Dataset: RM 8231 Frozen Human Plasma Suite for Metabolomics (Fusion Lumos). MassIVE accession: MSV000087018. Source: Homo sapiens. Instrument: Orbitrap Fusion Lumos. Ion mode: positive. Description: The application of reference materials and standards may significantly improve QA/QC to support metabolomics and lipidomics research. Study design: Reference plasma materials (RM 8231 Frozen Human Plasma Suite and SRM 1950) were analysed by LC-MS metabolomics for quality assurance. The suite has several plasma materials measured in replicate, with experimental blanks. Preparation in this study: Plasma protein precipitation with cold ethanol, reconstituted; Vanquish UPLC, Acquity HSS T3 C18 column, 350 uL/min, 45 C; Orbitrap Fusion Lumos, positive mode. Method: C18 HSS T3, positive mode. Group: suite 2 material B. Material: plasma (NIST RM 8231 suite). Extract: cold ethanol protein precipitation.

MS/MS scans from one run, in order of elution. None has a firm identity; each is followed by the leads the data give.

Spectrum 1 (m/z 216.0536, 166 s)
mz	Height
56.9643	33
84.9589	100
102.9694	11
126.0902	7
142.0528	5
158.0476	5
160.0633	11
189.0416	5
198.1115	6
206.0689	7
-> Reads as calcium adduct ion (CaC7H14NO4+).

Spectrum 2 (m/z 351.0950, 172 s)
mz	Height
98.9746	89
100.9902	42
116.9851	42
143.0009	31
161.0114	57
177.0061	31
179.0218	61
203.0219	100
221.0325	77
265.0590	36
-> Reads as calcium adduct ion (CaC12H23O9+).

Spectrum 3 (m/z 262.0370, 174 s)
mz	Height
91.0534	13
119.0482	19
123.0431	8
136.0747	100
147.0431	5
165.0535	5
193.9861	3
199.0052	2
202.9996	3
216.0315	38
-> [M+H]+ of C9H11NO6S, probably tyrosine O-sulfate, NC(Cc1ccc(OS(=O)(=O)O)cc1)C(=O)O. Likely class: Carboxylic acids and derivatives.
Annotated peaks: 91.0534 = C7H7+ benzyl/tropylium | 119.0482 = C8H7O+ | 123.0431 = C7H7O2+ | 136.0747 = C8H10NO+ tyrosine immonium | 165.0535 = C9H9O3+ (loss of H3NO3S) | 216.0315 = C8H10NO4S+ (loss of CH2O2)
Possible structures for C9H11NO6S [M+H]+ (probability): tyrosine O-sulfate, NC(Cc1ccc(OS(=O)(=O)O)cc1)C(=O)O (0.77) | not listed (0.23)

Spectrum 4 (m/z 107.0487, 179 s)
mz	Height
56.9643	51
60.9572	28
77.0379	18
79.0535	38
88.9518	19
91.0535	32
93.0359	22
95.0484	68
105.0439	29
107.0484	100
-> Composition C7H7O+; not identified further.

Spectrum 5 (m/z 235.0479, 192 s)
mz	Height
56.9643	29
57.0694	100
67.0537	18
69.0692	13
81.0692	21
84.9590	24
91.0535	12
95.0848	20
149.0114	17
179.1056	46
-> By mass alone: 81.0692 C6H9+, 69.0692 C5H9+, 67.0537 C5H7+, 57.0694 C4H9+. Formula: undetermined. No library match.

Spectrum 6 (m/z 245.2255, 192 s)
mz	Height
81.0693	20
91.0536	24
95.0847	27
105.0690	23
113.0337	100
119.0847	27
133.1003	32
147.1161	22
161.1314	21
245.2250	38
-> Composition C18H29+; not identified further.
Annotated peaks: 81.0693 = C6H9+ | 91.0536 = C7H7+ | 95.0847 = C7H11+ | 105.0690 = C8H9+ | 119.0847 = C9H11+ | 133.1003 = C10H13+ | 147.1161 = C11H15+ (loss of C7H14) | 161.1314 = C12H17+ (loss of C6H12) | 245.2250 = precursor
Possible structures for C18H30O [M+H-H2O]+ (probability): octadeca-6,10,12,15-tetraen-9-ol, CCC=CCC=CC=CC(O)CC=CCCCCC (0.11) | octadeca-7,9,12,15-tetraen-6-ol, CCC=CCC=CCC=CC=CC(O)CCCCC (0.10) | octadeca-4,6,9,12-tetraen-3-ol, CCCCCC=CCC=CCC=CC=CC(O)CC (0.04) | not listed (0.75)

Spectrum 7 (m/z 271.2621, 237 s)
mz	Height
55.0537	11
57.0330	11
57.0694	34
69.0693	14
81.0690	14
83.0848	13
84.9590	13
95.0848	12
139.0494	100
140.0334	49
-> Ion C17H35O2+, likely [M+H]+ of C17H34O2; structure open. Much of the strong signal is not assigned to this ion.

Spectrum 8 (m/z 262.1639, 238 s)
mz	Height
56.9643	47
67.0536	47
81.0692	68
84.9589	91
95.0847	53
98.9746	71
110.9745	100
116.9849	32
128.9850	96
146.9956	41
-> Composition C12H24NO5+; not identified further. A better scan would help confirm this. Much of the strong signal is not assigned to this ion.

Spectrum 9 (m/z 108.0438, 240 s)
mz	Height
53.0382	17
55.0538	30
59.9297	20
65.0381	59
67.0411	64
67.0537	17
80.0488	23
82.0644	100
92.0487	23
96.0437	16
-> Composition C6H6NO+; not identified further. A better scan would help confirm this.

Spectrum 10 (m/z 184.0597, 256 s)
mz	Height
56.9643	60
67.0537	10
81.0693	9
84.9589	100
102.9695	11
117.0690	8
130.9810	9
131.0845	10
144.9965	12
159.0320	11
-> Composition C8H10NO4+; not identified further. A better scan would help confirm this. Much of the strong signal is not assigned to this ion.

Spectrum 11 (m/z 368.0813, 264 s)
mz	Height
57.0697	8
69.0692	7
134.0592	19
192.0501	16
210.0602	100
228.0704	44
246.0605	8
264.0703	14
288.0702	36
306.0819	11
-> Precursor loses C6H8O6 to 192.0501. By mass alone: 69.0692 C5H9+, 57.0697 C4H9+. Formula: undetermined. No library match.

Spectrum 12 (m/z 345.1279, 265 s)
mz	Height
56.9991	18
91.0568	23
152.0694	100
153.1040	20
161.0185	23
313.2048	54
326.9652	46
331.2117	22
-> Composition C14H21N2O8+; not identified further. A better scan would help confirm this.

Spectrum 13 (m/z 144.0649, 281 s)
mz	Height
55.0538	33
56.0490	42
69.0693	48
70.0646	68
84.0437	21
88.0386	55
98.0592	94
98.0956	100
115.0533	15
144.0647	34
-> Composition C6H10NO3+; not identified further.
Annotated peaks: 55.0538 = C4H7+ (loss of C2H3NO3) | 56.0490 = C3H6N+ (loss of C3H4O3) | 69.0693 = C5H9+ (loss of CHNO3) | 70.0646 = C4H8N+ (loss of C2H2O3) | 84.0437 = C4H6NO+ (loss of C2H4O2) | 88.0386 = C3H6NO2+ (loss of C3H4O) | 98.0592 = C5H8NO+ (loss of CH2O2) | 144.0647 = precursor

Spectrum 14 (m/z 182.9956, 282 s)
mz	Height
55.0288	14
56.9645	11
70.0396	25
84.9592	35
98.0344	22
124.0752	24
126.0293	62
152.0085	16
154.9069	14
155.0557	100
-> By mass alone: 55.0288 C2H3N2+. Formula: undetermined. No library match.

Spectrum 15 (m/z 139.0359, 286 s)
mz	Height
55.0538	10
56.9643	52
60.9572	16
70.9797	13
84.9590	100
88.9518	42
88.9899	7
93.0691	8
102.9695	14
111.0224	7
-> By mass alone: 55.0538 C4H7+. Formula: undetermined. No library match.

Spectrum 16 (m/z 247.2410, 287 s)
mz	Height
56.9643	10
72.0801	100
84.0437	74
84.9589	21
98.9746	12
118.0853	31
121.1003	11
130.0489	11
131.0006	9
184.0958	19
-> Ion formula probably C18H31+. Possibly formed in the source. Much of the strong signal is not assigned to this ion.

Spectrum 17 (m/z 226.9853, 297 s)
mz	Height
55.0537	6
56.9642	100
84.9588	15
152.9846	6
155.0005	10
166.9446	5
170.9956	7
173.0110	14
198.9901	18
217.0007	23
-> Reads as calcium adduct ion (CaC7H7O6+).

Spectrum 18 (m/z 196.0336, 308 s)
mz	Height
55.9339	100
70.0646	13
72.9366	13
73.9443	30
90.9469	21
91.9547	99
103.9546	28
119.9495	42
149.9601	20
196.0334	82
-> Likely inorganic or metal-containing ion.

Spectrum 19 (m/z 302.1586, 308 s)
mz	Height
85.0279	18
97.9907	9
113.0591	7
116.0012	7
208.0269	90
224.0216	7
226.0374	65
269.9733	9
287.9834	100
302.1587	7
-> Composition C14H24NO6+; not identified further. A better scan would help confirm this. Much of the strong signal is not assigned to this ion.

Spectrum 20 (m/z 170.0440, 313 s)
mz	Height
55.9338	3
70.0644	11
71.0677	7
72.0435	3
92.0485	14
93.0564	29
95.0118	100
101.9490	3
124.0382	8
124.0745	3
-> [M+H]+ of C7H7NO4, probably N-(2-furoyl)glycine, O=C(O)CNC(=O)c1ccco1. Likely class: Carboxylic acids and derivatives.
Annotated peaks: 70.0644 = C4H8N+ (loss of C3O4) | 92.0485 = C6H6N+ (loss of CH2O4) | 95.0118 = C5H3O2+ from *C(=O)c1ccco1 | 124.0382 = C6H6NO2+ (loss of CH2O2)
Possible structures for C7H7NO4 [M+H]+ (probability): N-(2-furoyl)glycine, O=C(O)CNC(=O)c1ccco1 (0.72) | not listed (0.28)

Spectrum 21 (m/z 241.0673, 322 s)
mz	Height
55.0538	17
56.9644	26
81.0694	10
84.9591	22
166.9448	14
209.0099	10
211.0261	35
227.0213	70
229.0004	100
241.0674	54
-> By mass alone: 81.0694 C6H9+, 55.0538 C4H7+. Formula: undetermined. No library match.

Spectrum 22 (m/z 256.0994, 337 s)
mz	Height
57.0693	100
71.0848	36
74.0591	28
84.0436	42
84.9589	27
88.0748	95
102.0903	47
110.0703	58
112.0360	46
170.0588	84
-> By mass alone: 102.0903 C5H12NO+, 88.0748 C4H10NO+, 84.0436 C4H6NO+, 74.0591 C3H8NO+, 71.0848 C5H11+, 57.0693 C4H9+. Ranked ion formulas (unconfirmed): C12H18NO3S+ (score 0.49, explains 77%). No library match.

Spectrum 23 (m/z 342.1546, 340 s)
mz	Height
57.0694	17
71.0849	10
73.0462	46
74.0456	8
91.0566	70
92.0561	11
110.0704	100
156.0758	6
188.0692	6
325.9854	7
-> Composition C17H20N5O3+; not identified further.

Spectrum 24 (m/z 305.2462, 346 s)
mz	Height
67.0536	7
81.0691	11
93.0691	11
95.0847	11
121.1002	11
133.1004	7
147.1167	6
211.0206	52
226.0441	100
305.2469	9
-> Composition C20H33O2+; not identified further. Much of the strong signal is not assigned to this ion.

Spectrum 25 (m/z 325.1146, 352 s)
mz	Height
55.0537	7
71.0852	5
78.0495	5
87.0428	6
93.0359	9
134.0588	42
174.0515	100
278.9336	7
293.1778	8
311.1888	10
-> [2M+Na]+ of C8H9NO2; best candidate, uncertain: Acetaminophen, CC(=O)Nc1ccc(O)cc1. Another ion of the same compound would help confirm this.
Annotated peaks: 55.0537 = C4H7+ | 71.0852 = C5H11+ | 87.0428 = C4H7O2+ | 134.0588 = C8H8NO+ | 174.0515 = C8H9NNaO2+

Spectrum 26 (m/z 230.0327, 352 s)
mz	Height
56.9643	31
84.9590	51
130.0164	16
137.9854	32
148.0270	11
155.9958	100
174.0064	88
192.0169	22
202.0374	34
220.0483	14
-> Reads as calcium adduct ion (CaC7H12NO5+).

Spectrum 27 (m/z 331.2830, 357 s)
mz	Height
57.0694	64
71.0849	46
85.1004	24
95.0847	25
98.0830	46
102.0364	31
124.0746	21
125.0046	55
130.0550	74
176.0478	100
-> Ion formula probably C19H39O4+.

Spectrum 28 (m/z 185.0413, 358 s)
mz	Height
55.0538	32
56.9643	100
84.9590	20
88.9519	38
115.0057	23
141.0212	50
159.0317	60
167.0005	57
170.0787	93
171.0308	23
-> By mass alone: 55.0538 C4H7+. Formula: undetermined. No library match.

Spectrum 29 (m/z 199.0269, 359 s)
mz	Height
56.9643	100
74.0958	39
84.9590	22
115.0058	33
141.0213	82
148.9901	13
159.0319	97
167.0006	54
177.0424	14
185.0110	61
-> Reads as calcium adduct ion (CaC7H11O4+).

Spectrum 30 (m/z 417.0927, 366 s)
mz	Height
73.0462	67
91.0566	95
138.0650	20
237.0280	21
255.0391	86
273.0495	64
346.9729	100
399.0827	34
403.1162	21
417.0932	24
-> Precursor loses C6H10O5 to 255.0391, C6H12O6 to 237.0280. By mass alone: 138.0650 C6H8N3O+. Formula: undetermined. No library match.

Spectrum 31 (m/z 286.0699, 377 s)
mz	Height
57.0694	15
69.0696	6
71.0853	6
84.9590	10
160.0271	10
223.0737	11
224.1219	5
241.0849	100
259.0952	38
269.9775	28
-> By mass alone: 71.0853 C5H11+, 69.0696 C5H9+, 57.0694 C4H9+. Formula: undetermined. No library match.

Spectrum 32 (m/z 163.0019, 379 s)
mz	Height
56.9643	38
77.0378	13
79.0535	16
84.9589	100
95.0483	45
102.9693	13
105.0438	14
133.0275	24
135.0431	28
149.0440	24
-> Reads as calcium adduct ion (CaC2H7N2O4+).

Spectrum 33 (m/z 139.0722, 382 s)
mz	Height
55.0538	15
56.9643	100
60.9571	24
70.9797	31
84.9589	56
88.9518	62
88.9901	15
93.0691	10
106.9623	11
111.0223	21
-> Ion formula probably C6H12NaO2+. Another ion of the same compound would help confirm this. Much of the strong signal is not assigned to this ion.

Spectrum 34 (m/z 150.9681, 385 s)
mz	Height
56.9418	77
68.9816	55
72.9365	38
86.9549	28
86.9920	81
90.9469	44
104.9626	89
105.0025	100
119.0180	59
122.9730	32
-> Reads as iron adduct ion (FeC2H7O4+).
